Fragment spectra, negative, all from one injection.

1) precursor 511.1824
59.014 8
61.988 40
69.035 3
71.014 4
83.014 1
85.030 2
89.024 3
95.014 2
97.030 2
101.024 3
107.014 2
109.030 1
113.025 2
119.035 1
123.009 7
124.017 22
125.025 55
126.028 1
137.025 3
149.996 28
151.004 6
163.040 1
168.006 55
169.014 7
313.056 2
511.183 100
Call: Best ion formula, uncertain: C24H31O12-. Estimated probability 0.69. Energy setting: 27.5.

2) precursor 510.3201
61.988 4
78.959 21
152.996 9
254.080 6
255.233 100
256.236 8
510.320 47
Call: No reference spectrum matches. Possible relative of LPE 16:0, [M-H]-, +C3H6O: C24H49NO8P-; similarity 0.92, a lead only. Formula candidates: C24H49NO8P-, score 0.86. Assuming C24H49NO8P-: peaks explained: 255.233 C16H31O2-, 254.080 C8H17NO6P-, 152.996 C3H6O5P-, 78.959 O3P-. Energy setting: 27.5.

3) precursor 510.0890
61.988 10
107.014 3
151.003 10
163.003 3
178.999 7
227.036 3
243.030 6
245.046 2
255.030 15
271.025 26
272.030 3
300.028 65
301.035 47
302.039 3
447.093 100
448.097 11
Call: Best ion formula, uncertain: C21H20NO14-. Energy setting: 27.5.

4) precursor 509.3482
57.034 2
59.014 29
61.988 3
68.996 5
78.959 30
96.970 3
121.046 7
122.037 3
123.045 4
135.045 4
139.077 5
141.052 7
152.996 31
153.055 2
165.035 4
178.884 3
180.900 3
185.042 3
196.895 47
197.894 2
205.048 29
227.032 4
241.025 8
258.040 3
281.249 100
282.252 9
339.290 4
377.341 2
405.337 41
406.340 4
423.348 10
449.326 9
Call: Assigned ions: 281.249 C18H33O2-, 59.014 C2H3O2-. Best ion formula, uncertain: C29H49O7-. Energy setting: 27.5.

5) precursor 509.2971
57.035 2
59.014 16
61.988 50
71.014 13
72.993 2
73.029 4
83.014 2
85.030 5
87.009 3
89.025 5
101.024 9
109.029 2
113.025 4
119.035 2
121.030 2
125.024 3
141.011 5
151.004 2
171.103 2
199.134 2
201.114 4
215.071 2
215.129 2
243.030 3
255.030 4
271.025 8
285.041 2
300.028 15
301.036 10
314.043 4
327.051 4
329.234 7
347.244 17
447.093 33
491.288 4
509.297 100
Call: Assigned ions: 347.244 C18H35O6-, 59.014 C2H3O2-. Best ion formula, uncertain: C24H45O11-. Energy setting: 27.5.

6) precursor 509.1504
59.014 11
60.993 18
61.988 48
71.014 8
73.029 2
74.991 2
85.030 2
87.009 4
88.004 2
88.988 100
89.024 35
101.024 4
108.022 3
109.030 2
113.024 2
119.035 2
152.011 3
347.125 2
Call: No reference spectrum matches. Formula candidates: C25H25N4O6S-, score 0.26. Small ions: 89.024 C3H5O3-, 71.014 C3H3O2-, 59.014 C2H3O2-. Possible markers: 89.024 (lactate). Energy setting: 27.5.

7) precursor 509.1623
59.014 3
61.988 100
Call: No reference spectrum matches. Formula candidates: C19H29N2O14-, score 0.89. Energy setting: 27.5.

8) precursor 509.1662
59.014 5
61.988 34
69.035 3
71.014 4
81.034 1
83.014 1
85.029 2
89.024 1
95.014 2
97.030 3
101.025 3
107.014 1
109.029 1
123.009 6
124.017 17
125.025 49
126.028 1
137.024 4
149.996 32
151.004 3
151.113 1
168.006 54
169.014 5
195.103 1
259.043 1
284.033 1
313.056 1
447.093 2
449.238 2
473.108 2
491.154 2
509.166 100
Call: Assigned ions: 169.014 C7H5O5-, 137.024 C7H5O3-, 125.025 C6H5O3-, 59.014 C2H3O2-. Best ion formula, uncertain: C24H29O12-. Estimated probability 0.80. Energy setting: 27.5.

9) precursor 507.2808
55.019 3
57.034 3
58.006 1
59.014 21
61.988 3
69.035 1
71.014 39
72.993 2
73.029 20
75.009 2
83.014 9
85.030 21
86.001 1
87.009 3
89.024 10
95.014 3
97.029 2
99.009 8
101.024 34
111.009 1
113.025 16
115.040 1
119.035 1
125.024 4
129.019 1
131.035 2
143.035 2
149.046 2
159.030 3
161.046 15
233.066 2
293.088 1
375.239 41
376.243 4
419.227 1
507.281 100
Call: Ion C24H43O11-, likely [M-H]- of C24H44O11; structure open. Estimated probability 0.99. Energy setting: 27.5.

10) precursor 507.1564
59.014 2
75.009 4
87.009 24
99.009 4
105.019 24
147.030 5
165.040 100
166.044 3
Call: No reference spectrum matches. Formula: undetermined. Small ions: 105.019 C3H5O4-, 87.009 C3H3O3-. Energy setting: 27.5.

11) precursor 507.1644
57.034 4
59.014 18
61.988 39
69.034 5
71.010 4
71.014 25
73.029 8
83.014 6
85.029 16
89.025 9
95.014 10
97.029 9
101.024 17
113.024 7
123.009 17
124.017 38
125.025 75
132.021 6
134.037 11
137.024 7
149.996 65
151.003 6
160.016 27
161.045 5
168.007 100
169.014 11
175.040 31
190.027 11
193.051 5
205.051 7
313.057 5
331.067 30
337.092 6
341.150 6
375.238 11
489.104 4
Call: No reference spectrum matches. Formula: undetermined. Small ions: 125.025 C6H5O3-, 71.014 C3H3O2-, 59.014 C2H3O2-. Energy setting: 27.5.

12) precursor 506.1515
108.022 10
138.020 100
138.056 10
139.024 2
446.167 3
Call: Main product ions: 138.056 C7H8NO2-, 138.020 C6H4NO3-. [M+CH3COO]- of C18H25NO12; a weak lead is CC1OC(OC2C(Oc3ccc([N+](=O)[O-])cc3)OC(CO)C(O)C2O)C(O)C(O)C1O or something close to it. Class: Benzene and substituted derivatives. Estimated probability 0.50. Energy setting: 27.5.
Possible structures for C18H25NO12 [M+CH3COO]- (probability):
  CC1OC(OC2C(Oc3ccc([N+](=O)[O-])cc3)OC(CO)C(O)C2O)C(O)C(O)C1O (0.38)
  not listed (0.62)

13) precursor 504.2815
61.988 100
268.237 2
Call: Best ion formula, uncertain: C24H42NO10-. Estimated probability 0.53. Energy setting: 27.5.

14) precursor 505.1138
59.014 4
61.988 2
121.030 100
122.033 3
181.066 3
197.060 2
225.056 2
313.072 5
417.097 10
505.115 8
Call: Main product ions: 313.072 C17H13O6-, 121.030 C7H5O2-. Best ion formula, uncertain: C27H21O10-. Estimated probability 0.66. Energy setting: 27.5.

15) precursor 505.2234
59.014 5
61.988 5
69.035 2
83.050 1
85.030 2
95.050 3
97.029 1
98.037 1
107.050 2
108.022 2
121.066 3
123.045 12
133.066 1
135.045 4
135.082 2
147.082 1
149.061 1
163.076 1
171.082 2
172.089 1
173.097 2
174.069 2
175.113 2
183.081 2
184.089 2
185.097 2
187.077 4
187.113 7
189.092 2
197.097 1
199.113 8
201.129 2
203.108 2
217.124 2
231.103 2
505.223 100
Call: Fragment formulas: 199.113 C14H15O-, 123.045 C7H7O2-. Best ion formula, uncertain: C30H33O7-. Estimated probability 0.82. Energy setting: 27.5.

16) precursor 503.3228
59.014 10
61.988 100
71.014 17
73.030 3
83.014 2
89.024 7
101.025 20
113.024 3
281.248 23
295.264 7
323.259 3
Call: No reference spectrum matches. Formula: undetermined. Small ions: 101.025 C4H5O3-, 71.014 C3H3O2-, 59.014 C2H3O2-. Energy setting: 27.5.

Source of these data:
Study organism: Laurus nobilis
MS platform: Q Exactive
Project: Reference metabolome of Laurus nobilis, several tissues, redundant spectra removed
